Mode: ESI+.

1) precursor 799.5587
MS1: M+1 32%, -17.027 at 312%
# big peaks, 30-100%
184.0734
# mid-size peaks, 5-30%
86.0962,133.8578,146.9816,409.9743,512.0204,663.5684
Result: Best ion formula, uncertain: C43H80N2O9P+. RT 587 s. Energy setting: 30.
Assigned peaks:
86.0962: C5H12N+
184.0734: C5H15NO4P+

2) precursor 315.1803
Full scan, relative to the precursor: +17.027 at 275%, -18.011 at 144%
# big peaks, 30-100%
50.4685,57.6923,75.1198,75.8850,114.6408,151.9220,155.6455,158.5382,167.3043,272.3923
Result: Best ion formula, uncertain: C16H27O6+. Another ion of the same compound would help confirm this. Some main peaks are unassigned, so the spectrum may be mixed. RT 588 s. Energy setting: 30.

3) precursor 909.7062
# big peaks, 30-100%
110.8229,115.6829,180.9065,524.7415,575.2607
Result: Best ion formula, uncertain: C52H98N2O8P+. A better scan would help confirm this. Some main peaks are unassigned, so the spectrum may be mixed. RT 632 s. Energy setting: 30.

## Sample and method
Organism or sample type: Caenorhabditis elegans
Mass spectrometer: Thermo Orbitrap ID-X Tribrid
Study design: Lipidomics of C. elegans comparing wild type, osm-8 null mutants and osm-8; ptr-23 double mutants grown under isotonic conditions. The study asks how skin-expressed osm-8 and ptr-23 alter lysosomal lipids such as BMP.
Time: day 1 adult
Method: positive mode lipidomics, C18
Genotype: wild type
Material: whole worms (day 1 adults)
Medium: NGM plates with OP50, 51 mM NaCl
Title: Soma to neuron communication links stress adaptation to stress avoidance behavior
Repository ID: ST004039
